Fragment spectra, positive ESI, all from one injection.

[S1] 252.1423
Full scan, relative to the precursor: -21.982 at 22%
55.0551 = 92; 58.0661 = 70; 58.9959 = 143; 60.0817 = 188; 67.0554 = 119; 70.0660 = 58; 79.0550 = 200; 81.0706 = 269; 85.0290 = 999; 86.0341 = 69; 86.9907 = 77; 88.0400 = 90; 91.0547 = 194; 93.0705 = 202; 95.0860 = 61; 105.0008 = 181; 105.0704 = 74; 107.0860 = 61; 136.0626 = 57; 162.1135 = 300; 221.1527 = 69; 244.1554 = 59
Low-mass fragments fit 107.0860 C8H11+, 105.0704 C8H9+, 95.0860 C7H11+, 93.0705 C7H9+, 91.0547 C7H7+, 81.0706 C6H9+, 79.0550 C6H7+, 70.0660 C4H8N+, 67.0554 C5H7+, 60.0817 C3H10N+, 58.0661 C3H8N+, 55.0551 C4H7+. No formula scored well. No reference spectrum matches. Observed at 7.2 min.

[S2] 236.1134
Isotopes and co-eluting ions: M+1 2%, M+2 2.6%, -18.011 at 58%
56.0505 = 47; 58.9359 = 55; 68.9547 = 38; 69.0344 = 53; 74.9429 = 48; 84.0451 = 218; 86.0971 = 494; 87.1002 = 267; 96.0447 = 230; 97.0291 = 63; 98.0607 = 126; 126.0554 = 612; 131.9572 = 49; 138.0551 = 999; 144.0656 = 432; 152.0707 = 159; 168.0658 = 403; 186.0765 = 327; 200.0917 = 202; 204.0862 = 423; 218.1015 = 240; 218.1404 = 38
[M+H]+ of C9H17NO6; probably Methyl 2-acetamido-2-deoxy-glucopyranoside, COC1OC(CO)C(O)C(O)C1NC(C)=O or a near isomer. Confidence 0.74. Observed at 7.2 min.
Assigned peaks: m/z 56.0505 C3H6N+; m/z 69.0344 C4H5O+; m/z 84.0451 C4H6NO+; m/z 86.0971 C5H12N+; m/z 96.0447 C5H6NO+; m/z 97.0291 C5H5O2+; m/z 98.0607 C5H8NO+; m/z 126.0554 C6H8NO2+; m/z 138.0551 C7H8NO2+ loss of C2H10O4; m/z 144.0656 C6H10NO3+ loss of C3H8O3; m/z 152.0707 C8H10NO2+ loss of CH8O4; m/z 168.0658 C8H10NO3+ loss of CH8O3; m/z 186.0765 C8H12NO4+ loss of CH6O2; m/z 200.0917 C9H14NO4+ loss of 2 H2O; m/z 204.0862 C8H14NO5+ loss of CH4O; m/z 218.1015 C9H16NO5+ loss of H2O

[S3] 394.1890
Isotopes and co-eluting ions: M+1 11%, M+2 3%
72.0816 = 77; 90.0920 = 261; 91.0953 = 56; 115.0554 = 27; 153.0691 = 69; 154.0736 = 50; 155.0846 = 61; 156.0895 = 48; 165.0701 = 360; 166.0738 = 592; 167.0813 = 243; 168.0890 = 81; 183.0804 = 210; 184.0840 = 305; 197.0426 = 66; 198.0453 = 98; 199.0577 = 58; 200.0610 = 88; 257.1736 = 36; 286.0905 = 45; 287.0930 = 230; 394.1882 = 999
Low-mass fragments fit 90.0920 C4H12NO+, 72.0816 C4H10N+. No formula scored well. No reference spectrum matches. Observed at 7.2 min.

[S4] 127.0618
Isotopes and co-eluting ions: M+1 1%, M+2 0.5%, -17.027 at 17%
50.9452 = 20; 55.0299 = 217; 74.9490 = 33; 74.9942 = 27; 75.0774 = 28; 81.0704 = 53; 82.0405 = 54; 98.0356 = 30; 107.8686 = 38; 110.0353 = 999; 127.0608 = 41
Tentatively 5-Aminoimidazole-4-carboxamide, NC(=O)c1nc[nH]c1N or a related isomer (C4H6N4O, [M+H]+). Confidence 0.58. Observed at 7.3 min.
Candidates for C4H6N4O [M+H]+, with the chance of each: 5-Aminoimidazole-4-carboxamide, NC(=O)c1nc[nH]c1N: 28%; something else: 72%
Assigned peaks: m/z 55.0299 C2H3N2+ loss of C2H4N2O; m/z 82.0405 C3H4N3+ loss of CH3NO; m/z 110.0353 C4H4N3O+ loss of NH3; m/z 127.0608 C4H7N4O+ precursor

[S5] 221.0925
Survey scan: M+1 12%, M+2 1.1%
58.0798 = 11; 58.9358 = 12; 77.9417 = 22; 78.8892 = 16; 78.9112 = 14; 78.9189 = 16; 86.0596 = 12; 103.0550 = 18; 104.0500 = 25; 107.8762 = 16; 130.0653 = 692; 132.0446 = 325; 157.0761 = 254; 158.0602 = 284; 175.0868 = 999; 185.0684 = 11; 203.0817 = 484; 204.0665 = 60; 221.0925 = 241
[M+H]+ of C11H12N2O3; best candidate, uncertain: Oxindolylalanine, NC(CC1C(=O)Nc2ccccc21)C(=O)O. Confidence 0.63. Observed at 7.3 min.
Candidates for C11H12N2O3 [M+H]+, with the chance of each: Oxindolylalanine, NC(CC1C(=O)Nc2ccccc21)C(=O)O: 63%; O=C(O)C1CC2c3ccccc3NOC2N1: 4%; 2-(3-amino-2-oxo-3,4-dihydro-1H-quinolin-4-yl)acetic acid, NC1C(=O)Nc2ccccc2C1CC(=O)O: 4%; O=C(O)C1CC2(O)c3ccccc3NC2N1: 3%; something else: 26%
Assigned peaks: m/z 130.0653 C9H8N+ loss of C2H5NO3; m/z 132.0446 C8H6NO+ loss of C3H7NO2; m/z 157.0761 C10H9N2+ loss of CH2O2 + H2O; m/z 158.0602 C10H8NO+ loss of CH5NO2; m/z 175.0868 C10H11N2O+ loss of CH2O2; m/z 203.0817 C11H11N2O2+ loss of H2O; m/z 204.0665 C11H10NO3+ loss of NH3; m/z 221.0925 C11H13N2O3+ precursor

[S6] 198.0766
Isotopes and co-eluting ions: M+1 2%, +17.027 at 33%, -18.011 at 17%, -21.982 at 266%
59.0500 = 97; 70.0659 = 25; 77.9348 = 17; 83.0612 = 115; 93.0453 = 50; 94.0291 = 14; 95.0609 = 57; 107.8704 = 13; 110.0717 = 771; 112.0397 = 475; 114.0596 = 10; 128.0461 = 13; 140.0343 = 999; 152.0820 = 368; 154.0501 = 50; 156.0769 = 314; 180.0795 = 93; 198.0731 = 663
Low-mass fragments fit 140.0343 C6H6NO3+, 112.0397 C5H6NO2+, 95.0609 C5H7N2+, 59.0500 C3H7O+. No formula scored well. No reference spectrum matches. Observed at 7.4 min.

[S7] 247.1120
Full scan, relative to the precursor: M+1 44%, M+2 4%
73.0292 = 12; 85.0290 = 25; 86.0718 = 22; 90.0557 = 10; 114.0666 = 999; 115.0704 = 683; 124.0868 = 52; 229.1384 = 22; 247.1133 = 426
Likely formula C9H15N3O5 ([M+H]+, ion C9H16N3O5+). What was isolated is the M+1 isotope of that ion. Confidence 0.82. Observed at 7.5 min.

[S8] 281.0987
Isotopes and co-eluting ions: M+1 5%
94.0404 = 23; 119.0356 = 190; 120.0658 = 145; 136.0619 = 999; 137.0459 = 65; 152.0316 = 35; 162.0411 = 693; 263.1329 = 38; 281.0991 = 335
[M+H]+ of C10H12N6O4; best candidate, uncertain: 3-hydroxy-2-(7H-purin-6-ylcarbamoylamino)butanoic acid, CC(O)C(NC(=O)Nc1ncnc2nc[nH]c12)C(=O)O. Confidence 0.65. Observed at 7.7 min.
Candidates for C10H12N6O4 [M+H]+, with the chance of each: 3-hydroxy-2-(7H-purin-6-ylcarbamoylamino)butanoic acid, CC(O)C(NC(=O)Nc1ncnc2nc[nH]c12)C(=O)O: 65%; something else: 35%
Assigned peaks: m/z 119.0356 C5H3N4+; m/z 120.0658 C4H10NO3+; m/z 136.0619 C5H6N5+; m/z 137.0459 C5H5N4O+; m/z 162.0411 C6H4N5O+; m/z 281.0991 C10H13N6O4+ precursor

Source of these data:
Organism: Homo sapiens
Mass spectrometer: Thermo Q Exactive HF hybrid Orbitrap
Preparation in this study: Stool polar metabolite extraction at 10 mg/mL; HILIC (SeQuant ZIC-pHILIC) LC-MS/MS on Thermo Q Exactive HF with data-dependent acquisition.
Sample metadata: material: feces; time: infancy; clinical group: peanut allergic; chromatography: HILIC; SeQuant ZIC-pHILIC (150 x 2.1 mm,5um); allergic infant: Allergic infant
Title: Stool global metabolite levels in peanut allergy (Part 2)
